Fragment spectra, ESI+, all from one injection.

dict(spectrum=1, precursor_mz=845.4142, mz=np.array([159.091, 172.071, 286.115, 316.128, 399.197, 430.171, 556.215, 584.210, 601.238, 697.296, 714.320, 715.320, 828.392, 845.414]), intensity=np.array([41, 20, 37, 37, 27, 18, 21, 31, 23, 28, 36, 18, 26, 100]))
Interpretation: By mass alone: 172.071 C6H10N3O3+, 159.091 C10H11N2+. No confident formula. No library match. Retention time: 214 s.

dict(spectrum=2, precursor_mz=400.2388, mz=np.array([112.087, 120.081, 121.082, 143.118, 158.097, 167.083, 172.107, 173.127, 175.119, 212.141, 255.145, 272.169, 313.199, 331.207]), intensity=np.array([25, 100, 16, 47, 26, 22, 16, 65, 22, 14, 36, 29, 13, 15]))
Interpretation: By mass alone: 172.107 C7H14N3O2+, 158.097 C11H12N+, 143.118 C7H15N2O+, 120.081 C8H10N+. No confident formula. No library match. Retention time: 203 s.

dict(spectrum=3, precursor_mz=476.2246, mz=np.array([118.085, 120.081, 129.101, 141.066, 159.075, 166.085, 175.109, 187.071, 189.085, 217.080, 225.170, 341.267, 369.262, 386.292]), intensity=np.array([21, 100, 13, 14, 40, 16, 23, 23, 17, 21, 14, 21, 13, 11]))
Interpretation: By mass alone: 141.066 C6H9N2O2+, 120.081 C8H10N+. No confident formula. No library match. Retention time: 199 s.

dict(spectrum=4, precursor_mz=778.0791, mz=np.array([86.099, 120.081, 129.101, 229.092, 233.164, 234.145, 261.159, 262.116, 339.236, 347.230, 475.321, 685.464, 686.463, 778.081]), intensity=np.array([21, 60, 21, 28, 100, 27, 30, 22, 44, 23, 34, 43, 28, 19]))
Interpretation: By mass alone: 120.081 C8H10N+. No confident formula. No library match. Retention time: 217 s.

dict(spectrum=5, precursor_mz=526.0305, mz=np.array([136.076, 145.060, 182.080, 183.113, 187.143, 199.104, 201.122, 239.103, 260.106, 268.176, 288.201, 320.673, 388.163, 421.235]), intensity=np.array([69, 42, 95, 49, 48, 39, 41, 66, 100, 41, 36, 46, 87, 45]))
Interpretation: By mass alone: 136.076 C8H10NO+. No confident formula. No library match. Retention time: 211 s.

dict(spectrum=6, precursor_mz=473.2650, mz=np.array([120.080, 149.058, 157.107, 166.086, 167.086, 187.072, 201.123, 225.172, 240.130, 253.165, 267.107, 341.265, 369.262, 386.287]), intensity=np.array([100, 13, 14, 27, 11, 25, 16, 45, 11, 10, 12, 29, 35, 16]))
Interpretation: By mass alone: 167.086 C13H11+, 120.080 C8H10N+. No confident formula. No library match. Retention time: 199 s.

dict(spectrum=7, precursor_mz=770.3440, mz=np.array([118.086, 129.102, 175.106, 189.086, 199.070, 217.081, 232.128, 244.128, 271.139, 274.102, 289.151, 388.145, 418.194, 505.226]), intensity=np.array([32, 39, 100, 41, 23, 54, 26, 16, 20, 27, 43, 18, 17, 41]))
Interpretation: By mass alone: 118.086 C5H12NO2+. No confident formula. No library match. Retention time: 191 s.

dict(spectrum=8, precursor_mz=222.0573, mz=np.array([91.054, 116.049, 117.058, 118.065, 119.067, 130.065, 143.073, 144.080, 148.021, 176.052, 177.054, 204.046, 205.050, 206.043]), intensity=np.array([8, 7, 5, 45, 5, 11, 28, 5, 17, 57, 6, 100, 18, 6]), ann=["C7H7+", "C8H6N+", "", "C8H8N+", "", "C9H8N+", "C10H9N+•", "C10H10N+", "C8H6NS+", "C10H10NS+", "", "", "", ""])
Interpretation: C11H12NO2S+; most likely C11H11NO2S as [M+H]+. No structure assigned. Estimated probability 0.97. Retention time: 214 s.
Possible structures for C11H11NO2S [M+H]+ (probability): 3-(2-sulfanylidene-1,3-dihydroindol-3-yl)propanoic acid, O=C(O)CCC1C(=S)Nc2ccccc21: 0.11 | not listed: 0.89

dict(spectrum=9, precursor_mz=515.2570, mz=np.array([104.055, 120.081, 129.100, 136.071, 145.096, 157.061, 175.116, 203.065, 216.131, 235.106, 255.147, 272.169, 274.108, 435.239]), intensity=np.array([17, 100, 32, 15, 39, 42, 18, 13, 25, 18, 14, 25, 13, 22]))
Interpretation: By mass alone: 157.061 C6H9N2O3+, 120.081 C8H10N+. No confident formula. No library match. Retention time: 202 s.

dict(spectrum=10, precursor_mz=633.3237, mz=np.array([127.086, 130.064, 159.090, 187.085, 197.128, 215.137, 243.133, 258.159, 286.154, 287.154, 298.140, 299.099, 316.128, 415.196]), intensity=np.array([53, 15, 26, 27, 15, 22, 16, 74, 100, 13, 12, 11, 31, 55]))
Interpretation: By mass alone: 130.064 C9H8N+. No confident formula. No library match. Retention time: 203 s.

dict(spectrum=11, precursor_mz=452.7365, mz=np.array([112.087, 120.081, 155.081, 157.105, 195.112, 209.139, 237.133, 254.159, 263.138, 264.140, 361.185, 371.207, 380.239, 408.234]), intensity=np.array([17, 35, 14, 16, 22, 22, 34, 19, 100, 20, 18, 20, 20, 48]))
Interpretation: By mass alone: 120.081 C8H10N+, 112.087 C5H10N3+. No confident formula. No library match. Retention time: 207 s.

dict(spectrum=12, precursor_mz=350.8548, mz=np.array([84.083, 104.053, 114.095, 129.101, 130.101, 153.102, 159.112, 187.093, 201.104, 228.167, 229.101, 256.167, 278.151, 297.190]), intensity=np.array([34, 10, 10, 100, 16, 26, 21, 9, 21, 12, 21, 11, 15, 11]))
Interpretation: No confident formula. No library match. Retention time: 200 s.

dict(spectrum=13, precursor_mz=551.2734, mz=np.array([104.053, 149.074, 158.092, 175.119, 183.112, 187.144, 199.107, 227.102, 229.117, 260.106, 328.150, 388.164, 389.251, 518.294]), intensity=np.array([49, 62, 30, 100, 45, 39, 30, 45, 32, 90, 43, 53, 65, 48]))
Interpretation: By mass alone: 158.092 C6H12N3O2+. No confident formula. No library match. Retention time: 193 s.

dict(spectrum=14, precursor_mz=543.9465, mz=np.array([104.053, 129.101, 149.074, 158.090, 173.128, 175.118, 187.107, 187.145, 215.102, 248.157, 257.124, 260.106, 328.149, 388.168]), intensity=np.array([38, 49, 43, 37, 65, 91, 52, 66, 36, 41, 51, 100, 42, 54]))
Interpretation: No confident formula. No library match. Retention time: 195 s.

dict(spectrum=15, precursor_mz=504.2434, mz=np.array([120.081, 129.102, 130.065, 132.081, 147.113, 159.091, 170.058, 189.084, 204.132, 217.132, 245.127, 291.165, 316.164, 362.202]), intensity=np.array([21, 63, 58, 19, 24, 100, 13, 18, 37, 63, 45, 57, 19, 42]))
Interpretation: By mass alone: 159.091 C10H11N2+, 147.113 C6H15N2O2+, 132.081 C9H10N+, 130.065 C9H8N+, 120.081 C8H10N+. No confident formula. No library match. Retention time: 190 s.

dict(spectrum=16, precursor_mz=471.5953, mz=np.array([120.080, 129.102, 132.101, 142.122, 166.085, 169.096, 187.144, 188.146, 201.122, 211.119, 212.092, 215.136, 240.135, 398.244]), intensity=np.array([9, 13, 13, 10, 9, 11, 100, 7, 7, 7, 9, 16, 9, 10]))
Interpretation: By mass alone: 129.102 C6H13N2O+, 120.080 C8H10N+. No confident formula. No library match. Retention time: 201 s.

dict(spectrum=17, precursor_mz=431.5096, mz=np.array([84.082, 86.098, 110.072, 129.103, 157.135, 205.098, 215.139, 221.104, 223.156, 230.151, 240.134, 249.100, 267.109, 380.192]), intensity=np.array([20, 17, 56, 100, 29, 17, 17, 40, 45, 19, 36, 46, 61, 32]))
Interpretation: No confident formula. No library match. Retention time: 198 s.

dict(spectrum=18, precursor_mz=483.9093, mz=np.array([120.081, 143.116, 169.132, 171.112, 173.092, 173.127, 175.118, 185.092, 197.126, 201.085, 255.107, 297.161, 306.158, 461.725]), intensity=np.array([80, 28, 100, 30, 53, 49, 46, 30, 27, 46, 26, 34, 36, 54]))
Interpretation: By mass alone: 173.092 C7H13N2O3+. No confident formula. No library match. Retention time: 206 s.

dict(spectrum=19, precursor_mz=904.4673, mz=np.array([237.134, 254.159, 486.236, 740.373, 748.361, 749.369, 757.398, 758.404, 886.453, 887.442, 888.449, 889.448, 904.467]), intensity=np.array([1, 2, 1, 1, 2, 1, 1, 1, 2, 4, 2, 1, 100]), ann=["C11H17N4O2+", "C10H24NO6+", "", "", "C36H48N10O8+•", "C36H49N10O8+", "C35H53N10O9+", "", "C44H60N11O9+", "C44H59N10O10+", "C44H60N10O10+•", "", "precursor"])
Interpretation: [M+H]+ of C44H61N11O10; a weak lead is [des-Arg(9)]-bradykinin, N=C(N)NCCCC(N)C(=O)N1CCCC1C(=O)N1CCCC1C(=O)NCC(=O)NC(Cc1ccccc1)C(=O)NC(CO)C(=O)N1CCCC1C(=O)NC(Cc1ccccc1)C(=O)O or something close to it. Class: Polypeptides. Estimated probability 0.51. Retention time: 208 s.
Possible structures for C44H61N11O10 [M+H]+ (probability): [des-Arg(9)]-bradykinin, N=C(N)NCCCC(N)C(=O)N1CCCC1C(=O)N1CCCC1C(=O)NCC(=O)NC(Cc1ccccc1)C(=O)NC(CO)C(=O)N1CCCC1C(=O)NC(Cc1ccccc1)C(=O)O: 0.38 | not listed: 0.62

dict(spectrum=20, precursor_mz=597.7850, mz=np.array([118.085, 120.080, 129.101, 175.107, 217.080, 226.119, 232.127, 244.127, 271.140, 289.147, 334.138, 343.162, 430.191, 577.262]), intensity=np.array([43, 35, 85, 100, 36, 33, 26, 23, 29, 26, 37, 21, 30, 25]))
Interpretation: By mass alone: 120.080 C8H10N+. No confident formula. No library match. Retention time: 189 s.

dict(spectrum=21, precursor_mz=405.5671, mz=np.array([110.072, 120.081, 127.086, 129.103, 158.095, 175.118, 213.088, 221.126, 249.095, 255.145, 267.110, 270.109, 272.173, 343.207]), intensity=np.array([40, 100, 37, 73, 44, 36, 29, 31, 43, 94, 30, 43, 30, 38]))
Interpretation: By mass alone: 129.103 C6H13N2O+, 120.081 C8H10N+. No confident formula. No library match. Retention time: 201 s.

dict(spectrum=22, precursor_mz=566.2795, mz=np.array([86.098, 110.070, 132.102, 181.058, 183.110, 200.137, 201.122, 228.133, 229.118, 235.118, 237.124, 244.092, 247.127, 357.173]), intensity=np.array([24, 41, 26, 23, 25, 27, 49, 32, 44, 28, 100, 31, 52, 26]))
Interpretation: By mass alone: 132.102 C6H14NO2+, 110.070 C5H8N3+. No confident formula. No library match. Retention time: 210 s.

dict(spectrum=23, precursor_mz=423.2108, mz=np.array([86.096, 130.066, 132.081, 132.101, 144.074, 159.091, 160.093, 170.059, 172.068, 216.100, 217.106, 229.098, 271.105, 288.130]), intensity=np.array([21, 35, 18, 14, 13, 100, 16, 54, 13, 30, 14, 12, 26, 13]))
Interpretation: By mass alone: 159.091 C10H11N2+, 132.081 C9H10N+, 130.066 C9H8N+, 86.096 C5H12N+. No confident formula. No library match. Retention time: 214 s.

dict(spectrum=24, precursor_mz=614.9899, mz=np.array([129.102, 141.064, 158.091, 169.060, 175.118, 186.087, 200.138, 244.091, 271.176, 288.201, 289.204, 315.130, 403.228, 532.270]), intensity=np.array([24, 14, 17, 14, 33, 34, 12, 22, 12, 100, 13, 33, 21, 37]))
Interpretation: By mass alone: 169.060 C7H9N2O3+, 158.091 C6H12N3O2+, 129.102 C6H13N2O+. No confident formula. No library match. Retention time: 217 s.

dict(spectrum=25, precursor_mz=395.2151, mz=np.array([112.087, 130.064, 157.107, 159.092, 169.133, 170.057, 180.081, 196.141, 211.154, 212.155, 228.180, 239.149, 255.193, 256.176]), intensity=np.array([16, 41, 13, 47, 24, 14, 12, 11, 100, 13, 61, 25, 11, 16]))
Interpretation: By mass alone: 169.133 C9H17N2O+, 159.092 C10H11N2+. Formula candidates: C19H28N6NaO2+ 0.32. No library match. Retention time: 191 s.

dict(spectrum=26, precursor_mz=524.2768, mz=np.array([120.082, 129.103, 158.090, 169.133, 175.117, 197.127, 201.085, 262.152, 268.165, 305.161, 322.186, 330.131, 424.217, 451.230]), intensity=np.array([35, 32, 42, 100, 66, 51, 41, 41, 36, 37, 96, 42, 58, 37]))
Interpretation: By mass alone: 129.103 C6H13N2O+. No confident formula. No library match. Retention time: 190 s.

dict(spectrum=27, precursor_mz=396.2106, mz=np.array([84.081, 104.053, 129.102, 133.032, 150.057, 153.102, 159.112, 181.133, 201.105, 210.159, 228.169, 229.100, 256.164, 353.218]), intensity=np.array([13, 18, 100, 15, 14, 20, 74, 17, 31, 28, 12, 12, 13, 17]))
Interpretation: By mass alone: 84.081 C5H10N+. No confident formula. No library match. Retention time: 194 s.

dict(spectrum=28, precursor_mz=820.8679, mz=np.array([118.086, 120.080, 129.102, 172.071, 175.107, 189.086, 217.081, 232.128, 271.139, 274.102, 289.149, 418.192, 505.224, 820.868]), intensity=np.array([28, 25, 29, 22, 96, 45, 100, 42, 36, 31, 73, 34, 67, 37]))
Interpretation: By mass alone: 172.071 C6H10N3O3+, 120.080 C8H10N+, 118.086 C5H12NO2+. No confident formula. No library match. Retention time: 190 s.

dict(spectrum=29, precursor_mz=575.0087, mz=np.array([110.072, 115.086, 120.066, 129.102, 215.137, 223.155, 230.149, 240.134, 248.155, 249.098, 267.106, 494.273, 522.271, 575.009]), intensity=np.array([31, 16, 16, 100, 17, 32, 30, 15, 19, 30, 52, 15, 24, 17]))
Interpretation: By mass alone: 129.102 C6H13N2O+, 120.066 C4H10NO3+, 115.086 C5H11N2O+. No confident formula. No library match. Retention time: 201 s.

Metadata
Organism: Mus musculus
Acquired on: impact
Method: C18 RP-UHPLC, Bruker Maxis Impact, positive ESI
Material: caecum tissue
Health: colorectal cancer
Extract: methanol-water (1:1)
Title: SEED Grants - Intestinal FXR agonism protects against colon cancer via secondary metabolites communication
Keywords: SEED Grants, Mouse, GNPS, Metabolomics
